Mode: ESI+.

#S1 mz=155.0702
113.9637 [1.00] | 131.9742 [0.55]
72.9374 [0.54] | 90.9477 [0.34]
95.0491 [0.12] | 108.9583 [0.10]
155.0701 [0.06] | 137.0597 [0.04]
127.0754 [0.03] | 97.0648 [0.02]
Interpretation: Ion formula C8H11O3+; adduct and structure open. Some main peaks are unassigned, so the spectrum may be mixed. tR 5.1 min.

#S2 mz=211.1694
95.0855 [1.00] [C7H11+] | 175.1483 [0.78] [C13H19+ (2 H2O lost)]
109.1012 [0.72] [C8H13+] | 81.0701 [0.58] [C6H9+]
83.0857 [0.47] [C6H11+] | 69.0702 [0.41] [C5H9+]
133.1013 [0.39] [C10H13+ (C3H10O2 lost)] | 55.0548 [0.34] [C4H7+]
119.0858 [0.34] | 97.1012 [0.33] [C7H13+]
67.0546 [0.31] [C5H7+] | 97.0646 [0.27] [C6H9O+]
211.1692 [0.25] [precursor] | 107.0855 [0.23] [C8H11+]
Interpretation: Probably FA 13:1;O, C13H24O3, as [M+H-H2O]+. (p = 0.74). tR 4.7 min.

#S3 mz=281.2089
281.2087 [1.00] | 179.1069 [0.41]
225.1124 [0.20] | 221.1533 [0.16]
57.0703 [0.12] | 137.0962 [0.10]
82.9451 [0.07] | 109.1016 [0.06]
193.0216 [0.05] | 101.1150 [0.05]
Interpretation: By mass alone: 57.0703 C4H9+. tR 4.7 min.

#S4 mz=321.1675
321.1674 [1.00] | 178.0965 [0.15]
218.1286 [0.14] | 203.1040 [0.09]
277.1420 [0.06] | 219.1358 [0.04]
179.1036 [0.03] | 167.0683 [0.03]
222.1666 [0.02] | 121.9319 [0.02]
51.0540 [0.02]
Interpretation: Tentative formulas, best first: C16H26NaO5+ 0.14. tR 4.3 min.

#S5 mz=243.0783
175.0156 [1.00] [C6H8O4P+ (C5H8 lost)] | 243.0781 [0.23] [precursor]
69.0702 [0.21] [C5H9+] | 187.0155 [0.09] [C7H8O4P+ (C4H8 lost)]
201.0306 [0.07] [C8H10O4P+ (C3H6 lost)] | 53.9947 [0.02]
Interpretation: Likely formula C11H15O4P ([M+H]+, ion C11H16O4P+). (p = 0.78). tR 4.3 min.
Ranked candidates for C11H15O4P [M+H]+: CC1(C)COP(=O)(Oc2ccccc2)OC1: 0.49; CC1(C)CCOP(=O)(Oc2ccccc2)O1: 0.08; CC1CC(C)OP(=O)(Oc2ccccc2)O1: 0.03; none of these: 0.40

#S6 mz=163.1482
105.0335 [1.00] | 163.1482 [0.52] [precursor]
107.0855 [0.30] [C8H11+ (C4H8 lost)] | 121.1012 [0.23] [C9H13+ (C3H6 lost)]
93.0700 [0.17] [C7H9+ (C5H10 lost)] | 95.0856 [0.17] [C7H11+ (C5H8 lost)]
81.0701 [0.16] [C6H9+ (C6H10 lost)] | 79.0544 [0.07] [C6H7+ (C6H12 lost)]
135.1167 [0.05] [C10H15+ (C2H4 lost)] | 139.9821 [0.05]
69.0702 [0.04] | 83.0856 [0.04]
67.0545 [0.04] | 116.9660 [0.03]
Interpretation: Ion formula C12H19+; adduct and structure open. Possibly formed in the source. (p = 0.99). tR 4.3 min.

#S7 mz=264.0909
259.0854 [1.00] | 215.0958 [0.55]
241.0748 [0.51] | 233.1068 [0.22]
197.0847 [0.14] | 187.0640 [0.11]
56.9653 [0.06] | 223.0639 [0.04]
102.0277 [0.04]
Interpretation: Reads as metal adduct ion. (p = 0.76). tR 4.2 min.

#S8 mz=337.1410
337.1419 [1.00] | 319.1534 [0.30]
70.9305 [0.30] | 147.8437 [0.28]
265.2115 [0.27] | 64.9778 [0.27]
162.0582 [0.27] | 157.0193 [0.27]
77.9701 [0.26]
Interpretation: Ion formula probably C19H22NaO4+. Another ion of the same compound would help confirm this. tR 5.0 min.

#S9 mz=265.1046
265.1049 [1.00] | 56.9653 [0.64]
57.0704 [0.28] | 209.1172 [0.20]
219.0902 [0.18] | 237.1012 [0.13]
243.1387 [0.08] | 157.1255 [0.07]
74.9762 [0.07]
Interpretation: Ion formula probably C12H18NaO5+. A better scan would help confirm this. tR 4.7 min.

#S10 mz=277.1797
277.1799 [1.00] [precursor] | 235.1692 [0.99] [C15H23O2+ (C2H2O lost)]
147.0331 [0.24] | 57.0704 [0.24] [C4H9+]
179.1072 [0.15] [C11H15O2+ (C6H10O lost)] | 129.0225 [0.11]
56.9653 [0.11] | 159.1173 [0.03]
219.1383 [0.03] | 165.0439 [0.03]
135.1167 [0.03] | 93.0701 [0.03]
206.8274 [0.03] | 186.7856 [0.02]
Interpretation: Likely formula C17H24O3 ([M+H]+, ion C17H25O3+). (p = 0.78). tR 5.1 min.
Ranked candidates for C17H24O3 [M+H]+: (2,6-ditert-butyl-4-formylphenyl) acetate, CC(=O)Oc1c(C(C)(C)C)cc(C=O)cc1C(C)(C)C: 0.20; (2,4-ditert-butyl-6-formylphenyl) acetate, CC(=O)Oc1c(C=O)cc(C(C)(C)C)cc1C(C)(C)C: 0.05; (3,6-ditert-butyl-2-formylphenyl) acetate, CC(=O)Oc1c(C(C)(C)C)ccc(C(C)(C)C)c1C=O: 0.03; CC(=O)OC=C1C=C(C(C)(C)C)C(=O)C(C(C)(C)C)=C1: 0.03; none of these: 0.69

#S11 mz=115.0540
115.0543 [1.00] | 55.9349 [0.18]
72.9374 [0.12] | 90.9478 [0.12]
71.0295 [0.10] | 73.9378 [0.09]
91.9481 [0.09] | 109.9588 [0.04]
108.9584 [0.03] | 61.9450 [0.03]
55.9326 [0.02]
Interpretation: Reads as inorganic or metal-containing ion. A better scan would help confirm this. (p = 0.78). tR 4.4 min.

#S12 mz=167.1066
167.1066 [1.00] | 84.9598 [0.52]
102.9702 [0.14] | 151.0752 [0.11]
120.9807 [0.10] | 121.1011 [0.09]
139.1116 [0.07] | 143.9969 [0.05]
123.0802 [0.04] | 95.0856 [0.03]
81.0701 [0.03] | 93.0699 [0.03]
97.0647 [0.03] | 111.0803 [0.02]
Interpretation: Ion formula C10H15O2+; adduct and structure open. tR 5.1 min.

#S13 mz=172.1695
172.1695 [1.00] [precursor] | 88.0757 [0.27] [C4H10NO+ (piece *CCCC(N)=O)]
102.0913 [0.14] [C5H12NO+ (piece *CCCCC(N)=O)] | 57.0703 [0.08] [C4H9+ (piece *CCCC)]
74.0603 [0.07] [C3H8NO+ (C7H14 lost)] | 116.1069 [0.04] [C6H14NO+ (piece *CCCCCC(N)=O)]
71.0858 [0.03] [C5H11+ (piece *CCCCC)] | 69.0702 [0.02] [C5H9+]
85.1013 [0.01] [C6H13+ (piece *CCCCCC)] | 148.9774 [0.01]
100.0757 [0.01] | 86.0599 [0.01]
71.0496 [0.01] | 81.0701 [0.01]
Interpretation: [M+H]+ of C10H21NO, probably Decanamide, CCCCCCCCCC(N)=O. Likely class: Fatty Acyls. (p = 0.74). tR 5.1 min.
Ranked candidates for C10H21NO [M+H]+: Decanamide, CCCCCCCCCC(N)=O: 0.74; none of these: 0.26

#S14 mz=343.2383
343.2383 [1.00] [precursor] | 258.1859 [0.73] [C17H24NO+ (C4H7NO lost)]
98.0601 [0.57] [C5H8NO+] | 173.1325 [0.32] [C13H17+]
86.0602 [0.13] [C4H8NO+] | 145.1014 [0.11] [C11H13+]
119.0851 [0.06] [C9H11+] | 171.1484 [0.05] [C9H19N2O+]
331.2602 [0.04] | 170.0842 [0.04]
287.7209 [0.04] | 107.0247 [0.04] [C5H3N2O+]
124.1512 [0.03] | 74.9238 [0.03]
Interpretation: Ion formula probably C21H31N2O2+. A better scan would help confirm this. (p = 0.71). tR 4.9 min.

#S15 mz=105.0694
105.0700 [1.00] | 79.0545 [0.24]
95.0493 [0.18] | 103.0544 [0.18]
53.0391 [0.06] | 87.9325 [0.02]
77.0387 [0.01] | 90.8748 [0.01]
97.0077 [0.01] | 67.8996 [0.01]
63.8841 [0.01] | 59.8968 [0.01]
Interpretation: Ion formula C8H9+; adduct and structure open. tR 4.4 min.

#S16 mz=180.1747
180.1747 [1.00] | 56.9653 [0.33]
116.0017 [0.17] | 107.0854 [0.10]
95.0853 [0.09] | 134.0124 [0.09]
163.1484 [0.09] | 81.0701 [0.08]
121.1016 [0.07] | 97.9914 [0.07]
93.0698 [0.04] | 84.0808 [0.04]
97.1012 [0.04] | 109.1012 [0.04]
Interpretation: Ion formula C12H22N+; adduct and structure open. A better scan would help confirm this. tR 4.4 min.

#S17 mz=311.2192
311.2187 [1.00] [precursor] | 113.0597 [0.30] [C6H9O2+]
57.0703 [0.11] [C4H9+] | 255.1403 [0.08]
176.1963 [0.06] | 97.0214 [0.06]
78.9686 [0.06]
Interpretation: Ion formula probably C16H32NaO4+. Another ion of the same compound would help confirm this. (p = 0.61). tR 5.1 min.

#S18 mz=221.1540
221.1535 [1.00] [precursor] | 165.0911 [0.62] [C10H13O2+ (C4H8 lost)]
90.9768 [0.24] | 57.0704 [0.11] [C4H9+]
83.0492 [0.06] [C5H7O+] | 67.0548 [0.04] [C5H7+]
161.1327 [0.04] [C12H17+ (C2H4O2 lost)] | 137.0962 [0.03] [C9H13O+ (C5H8O lost)]
174.9863 [0.03] | 93.0698 [0.03] [C7H9+]
91.9668 [0.03]
Interpretation: Likely formula C14H20O2 ([M+H]+, ion C14H21O2+). (p = 0.84). tR 4.9 min.
Ranked candidates for C14H20O2 [M+H]+: 2,6-Di-tert-butyl-1,4-benzoquinone, CC(C)(C)C1=CC(=O)C=C(C(C)(C)C)C1=O: 0.19; CC(C)(C)C1=CC(=O)C(C(C)(C)C)=CC1=O: 0.11; none of these: 0.70

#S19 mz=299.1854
57.0704 [1.00] [C4H9+] | 255.1344 [0.31]
62.9820 [0.27] | 111.0805 [0.24] [C7H11O+]
191.1432 [0.21] [C13H19O+] | 109.1012 [0.13] [C8H13+]
237.1485 [0.12] [C14H21O3+ (C2H6O2 lost)] | 299.1840 [0.10] [precursor]
137.0965 [0.10] [C9H13O+] | 151.0752 [0.09] [C9H11O2+]
151.1115 [0.09] [C10H15O+] | 97.0649 [0.09] [C6H9O+]
123.0808 [0.09] [C8H11O+] | 107.0854 [0.08] [C8H11+]
Interpretation: Ion formula probably C16H27O5+. (p = 0.56). tR 4.3 min.

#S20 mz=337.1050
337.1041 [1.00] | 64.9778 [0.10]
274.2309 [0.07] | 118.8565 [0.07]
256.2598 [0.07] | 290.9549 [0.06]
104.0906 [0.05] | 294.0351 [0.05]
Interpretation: Ion formula probably C15H22KO6+. A better scan would help confirm this. tR 5.2 min.

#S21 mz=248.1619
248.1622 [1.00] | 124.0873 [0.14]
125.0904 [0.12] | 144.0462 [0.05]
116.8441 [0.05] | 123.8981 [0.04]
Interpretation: Ion formula C13H23NNaO2+; adduct and structure open. Another ion of the same compound would help confirm this. tR 4.5 min.

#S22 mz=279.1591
221.1173 [1.00] [C13H17O3+ (C3H6O lost)] | 57.0704 [0.52] [C4H9+]
223.0966 [0.49] [C12H15O4+ (C4H8 lost)] | 279.1588 [0.35] [precursor]
237.1487 [0.32] [C14H21O3+ (C2H2O lost)] | 193.0858 [0.23] [C11H13O3+ (C5H10O lost)]
80.9479 [0.11] | 205.0854 [0.11] [C12H13O3+ (C4H10O lost)]
234.1365 [0.11] | 91.0544 [0.09] [C7H7+]
59.0496 [0.08] [C3H7O+] | 105.0701 [0.08] [C8H9+]
163.0751 [0.05] [C10H11O2+] | 219.1387 [0.05] [C14H19O2+ (C2H4O2 lost)]
Interpretation: Likely formula C16H22O4 ([M+H]+, ion C16H23O4+). (p = 0.86). tR 4.6 min.

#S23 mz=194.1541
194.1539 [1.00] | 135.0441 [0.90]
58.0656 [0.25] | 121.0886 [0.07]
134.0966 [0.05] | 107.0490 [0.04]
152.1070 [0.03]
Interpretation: Ion formula C12H20NO+; adduct and structure open. tR 4.6 min.

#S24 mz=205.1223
205.1224 [1.00] [precursor] | 149.0597 [0.87] [C9H9O2+ (C4H8 lost)]
113.9636 [0.61] | 131.9743 [0.36]
159.1168 [0.19] [C12H15+ (CH2O2 lost)] | 57.0704 [0.18] [C4H9+]
121.1012 [0.10] [C9H13+ (C4H4O2 lost)] | 121.0648 [0.09] [C8H9O+ (C5H8O lost)]
107.0855 [0.08] [C8H11+ (C5H6O2 lost)] | 135.1167 [0.07] [C10H15+ (C3H2O2 lost)]
154.9902 [0.07] | 72.9374 [0.06]
149.1325 [0.05] [C11H17+ (C2O2 lost)] | 144.0934 [0.04]
Interpretation: Likely formula C13H16O2 ([M+H]+, ion C13H17O2+). (p = 0.72). tR 5.1 min.

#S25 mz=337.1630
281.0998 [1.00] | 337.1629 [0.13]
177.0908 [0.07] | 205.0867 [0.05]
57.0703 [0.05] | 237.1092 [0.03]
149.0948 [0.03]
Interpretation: Ion formula probably C18H25O6+. A better scan would help confirm this. tR 4.6 min.

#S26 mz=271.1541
211.1328 [1.00] [C12H19O3+ (C2H4O2 lost)] | 155.0703 [0.53] [C8H11O3+]
57.0704 [0.34] [C4H9+] | 271.1536 [0.34] [precursor]
83.0858 [0.17] [C6H11+] | 125.0602 [0.09] [C7H9O2+]
113.0598 [0.06] [C6H9O2+] | 131.0702 [0.06] [C6H11O3+]
153.9375 [0.05] | 179.0708 [0.05]
148.9355 [0.04] | 55.0270 [0.04]
50.0589 [0.04]
Interpretation: Likely formula C14H22O5 ([M+H]+, ion C14H23O5+). (p = 0.76). tR 4.3 min.

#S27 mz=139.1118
139.1117 [1.00] [precursor] | 56.9653 [0.38]
121.1011 [0.25] [C9H13+ (H2O lost)] | 97.0648 [0.15] [C6H9O+ (C3H6 lost)]
111.0805 [0.12] [C7H11O+ (C2H4 lost)] | 113.9637 [0.08]
95.0855 [0.08] [C7H11+ (C2H4O lost)] | 93.0699 [0.07] [C7H9+ (C2H6O lost)]
131.9741 [0.04] | 72.9374 [0.04]
69.0701 [0.04] [C5H9+ (C4H6O lost)] | 90.9482 [0.04]
105.0698 [0.03] [C8H9+ (CH6O lost)] | 83.0494 [0.02] [C5H7O+ (C4H8 lost)]
Interpretation: Ion formula C9H15O+; adduct and structure open. (p = 1.00). tR 3.4 min.
Ranked candidates: Trans,cis-2,6-Nonadienal, CCC=CCCC=CC=O as [M+H]+: 0.05; 4-Hydroxynonenal, CCCCCC(O)C=CC=O as [M+H-H2O]+: 0.05; 2-prop-2-enylcyclohexan-1-one, C=CCC1CCCCC1=O as [M+H]+: 0.03; none of these: 0.87

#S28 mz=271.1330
239.1067 [1.00] [C16H15O2+ (CH4O lost)] | 271.1320 [0.60] [precursor]
259.0640 [0.06] | 161.9737 [0.06]
187.9353 [0.06] | 166.0986 [0.06]
90.0529 [0.05]
Interpretation: Ion formula probably C17H19O3+. (p = 0.82). tR 4.8 min.

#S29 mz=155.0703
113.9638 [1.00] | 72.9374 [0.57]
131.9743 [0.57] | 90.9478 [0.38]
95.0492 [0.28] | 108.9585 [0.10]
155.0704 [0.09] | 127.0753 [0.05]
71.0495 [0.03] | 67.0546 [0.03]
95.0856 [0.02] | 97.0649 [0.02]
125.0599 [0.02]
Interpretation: Ion formula C8H11O3+; adduct and structure open. Some main peaks are unassigned, so the spectrum may be mixed. tR 4.7 min.

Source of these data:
Source given for the study: environmental samples
MS platform: Q Exactive
Sample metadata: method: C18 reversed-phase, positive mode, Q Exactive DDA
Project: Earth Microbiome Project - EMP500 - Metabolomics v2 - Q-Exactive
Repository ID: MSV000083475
